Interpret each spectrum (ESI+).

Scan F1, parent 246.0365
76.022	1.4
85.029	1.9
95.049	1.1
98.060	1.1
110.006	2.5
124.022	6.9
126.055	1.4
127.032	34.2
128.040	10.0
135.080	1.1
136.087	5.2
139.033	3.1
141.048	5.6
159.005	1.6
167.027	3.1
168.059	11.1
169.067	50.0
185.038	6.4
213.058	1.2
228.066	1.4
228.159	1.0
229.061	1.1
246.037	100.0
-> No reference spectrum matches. No confident formula. RT 2.0 min.

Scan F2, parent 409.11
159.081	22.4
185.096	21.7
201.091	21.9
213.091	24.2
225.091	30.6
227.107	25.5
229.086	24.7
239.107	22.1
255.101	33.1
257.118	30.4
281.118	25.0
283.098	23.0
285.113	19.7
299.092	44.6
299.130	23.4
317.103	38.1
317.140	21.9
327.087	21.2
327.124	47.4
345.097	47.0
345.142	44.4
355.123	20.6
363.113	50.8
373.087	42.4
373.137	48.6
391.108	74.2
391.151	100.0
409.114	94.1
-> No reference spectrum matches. No confident formula. RT 2.8 min.

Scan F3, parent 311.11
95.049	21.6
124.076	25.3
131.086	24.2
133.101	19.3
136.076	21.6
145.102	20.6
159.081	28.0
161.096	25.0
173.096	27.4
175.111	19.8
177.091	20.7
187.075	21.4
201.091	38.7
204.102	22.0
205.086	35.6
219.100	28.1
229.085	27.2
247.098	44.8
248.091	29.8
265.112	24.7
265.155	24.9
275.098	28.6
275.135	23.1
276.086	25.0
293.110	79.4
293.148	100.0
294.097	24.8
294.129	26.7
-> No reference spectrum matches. No confident formula. Fragments with one fitting formula: 136.076 C8H10NO+, 131.086 C10H11+, 124.076 C7H10NO+, 95.049 C6H7O+. RT 3.0 min.

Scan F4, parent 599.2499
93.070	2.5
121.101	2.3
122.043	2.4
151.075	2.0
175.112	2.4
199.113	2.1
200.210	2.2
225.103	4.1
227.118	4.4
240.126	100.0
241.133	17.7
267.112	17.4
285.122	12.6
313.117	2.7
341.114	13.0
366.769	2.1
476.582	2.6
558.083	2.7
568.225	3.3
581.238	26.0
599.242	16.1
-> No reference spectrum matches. No confident formula. RT 7.0 min.

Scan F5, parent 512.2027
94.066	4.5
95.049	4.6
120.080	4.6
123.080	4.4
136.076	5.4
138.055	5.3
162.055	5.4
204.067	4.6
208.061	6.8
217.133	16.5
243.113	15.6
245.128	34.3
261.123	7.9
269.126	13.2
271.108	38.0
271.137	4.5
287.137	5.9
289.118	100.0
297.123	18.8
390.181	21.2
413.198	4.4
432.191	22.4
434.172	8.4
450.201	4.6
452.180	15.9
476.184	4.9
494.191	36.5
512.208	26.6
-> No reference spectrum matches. No confident formula. Fragments with one fitting formula: 138.055 C7H8NO2+, 136.076 C8H10NO+. RT 7.2 min.

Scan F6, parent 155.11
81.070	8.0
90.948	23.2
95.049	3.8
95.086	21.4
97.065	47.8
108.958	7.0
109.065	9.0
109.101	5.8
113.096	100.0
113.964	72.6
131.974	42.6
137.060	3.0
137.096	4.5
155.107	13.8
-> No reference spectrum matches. No confident formula. RT 7.8 min.

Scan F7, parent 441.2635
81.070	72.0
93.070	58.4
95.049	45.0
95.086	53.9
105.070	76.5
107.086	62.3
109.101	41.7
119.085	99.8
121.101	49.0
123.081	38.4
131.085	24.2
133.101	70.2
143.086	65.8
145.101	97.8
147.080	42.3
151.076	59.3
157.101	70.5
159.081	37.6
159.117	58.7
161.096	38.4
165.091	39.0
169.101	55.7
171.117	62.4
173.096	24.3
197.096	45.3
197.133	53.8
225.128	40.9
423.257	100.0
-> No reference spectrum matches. No confident formula. Fragments with one fitting formula: 171.117 C13H15+, 169.101 C13H13+, 159.117 C12H15+, 143.086 C11H11+, 131.085 C10H11+, 123.081 C8H11O+, 121.101 C9H13+, 119.085 C9H11+, 109.101 C8H13+, 107.086 C8H11+, 105.070 C8H9+, 95.086 C7H11+, 95.049 C6H7O+, 93.070 C7H9+, 81.070 C6H9+. RT 8.8 min.

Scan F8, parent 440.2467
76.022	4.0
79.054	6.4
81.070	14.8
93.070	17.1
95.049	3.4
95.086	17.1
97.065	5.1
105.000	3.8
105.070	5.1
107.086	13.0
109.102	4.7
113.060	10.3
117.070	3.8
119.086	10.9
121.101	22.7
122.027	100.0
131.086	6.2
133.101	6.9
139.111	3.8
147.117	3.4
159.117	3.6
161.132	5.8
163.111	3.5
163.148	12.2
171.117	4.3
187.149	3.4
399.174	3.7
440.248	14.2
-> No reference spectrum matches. No confident formula. Fragments with one fitting formula: 163.148 C12H19+, 161.132 C12H17+, 131.086 C10H11+, 121.101 C9H13+, 119.086 C9H11+, 113.060 C6H9O2+, 107.086 C8H11+, 105.070 C8H9+, 97.065 C6H9O+, 95.086 C7H11+, 93.070 C7H9+, 81.070 C6H9+, 79.054 C6H7+. RT 8.8 min.

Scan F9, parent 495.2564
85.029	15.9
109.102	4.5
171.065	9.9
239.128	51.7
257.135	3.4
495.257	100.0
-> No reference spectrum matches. No confident formula. Fragments with one fitting formula: 109.102 C8H13+, 85.029 C4H5O2+. RT 9.0 min.

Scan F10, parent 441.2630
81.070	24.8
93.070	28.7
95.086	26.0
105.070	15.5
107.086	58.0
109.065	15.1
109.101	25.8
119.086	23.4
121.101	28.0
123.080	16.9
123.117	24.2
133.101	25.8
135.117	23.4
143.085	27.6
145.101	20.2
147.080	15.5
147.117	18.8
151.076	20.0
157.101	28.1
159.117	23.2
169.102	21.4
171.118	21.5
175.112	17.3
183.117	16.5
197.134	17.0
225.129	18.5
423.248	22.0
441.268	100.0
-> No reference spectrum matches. No confident formula. Fragments with one fitting formula: 169.102 C13H13+, 159.117 C12H15+, 151.076 C9H11O2+, 147.117 C11H15+, 143.085 C11H11+, 135.117 C10H15+, 123.117 C9H15+, 123.080 C8H11O+, 121.101 C9H13+, 119.086 C9H11+, 109.101 C8H13+, 109.065 C7H9O+, 107.086 C8H11+, 105.070 C8H9+, 95.086 C7H11+, 93.070 C7H9+, 81.070 C6H9+. RT 9.5 min.

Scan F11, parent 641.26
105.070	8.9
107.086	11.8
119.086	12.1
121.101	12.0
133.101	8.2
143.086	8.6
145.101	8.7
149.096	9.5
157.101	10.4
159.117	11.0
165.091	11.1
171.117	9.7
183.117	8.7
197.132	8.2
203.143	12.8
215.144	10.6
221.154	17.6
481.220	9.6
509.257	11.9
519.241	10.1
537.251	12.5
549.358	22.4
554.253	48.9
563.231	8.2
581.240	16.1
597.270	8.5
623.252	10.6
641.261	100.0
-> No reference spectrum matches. No confident formula. Fragments with one fitting formula: 171.117 C13H15+, 159.117 C12H15+, 149.096 C10H13O+, 143.086 C11H11+, 121.101 C9H13+, 119.086 C9H11+, 107.086 C8H11+, 105.070 C8H9+. RT 10.5 min.

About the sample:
Source given for the study: environmental samples
Mass spectrometer: Q Exactive
Preparation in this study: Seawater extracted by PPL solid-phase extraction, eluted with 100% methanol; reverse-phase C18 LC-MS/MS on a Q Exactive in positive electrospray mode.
Material: seawater dissolved organic matter
Extract: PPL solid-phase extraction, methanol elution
Latitude and longitude as deposited: 34.85 N, 121.50 W
Method: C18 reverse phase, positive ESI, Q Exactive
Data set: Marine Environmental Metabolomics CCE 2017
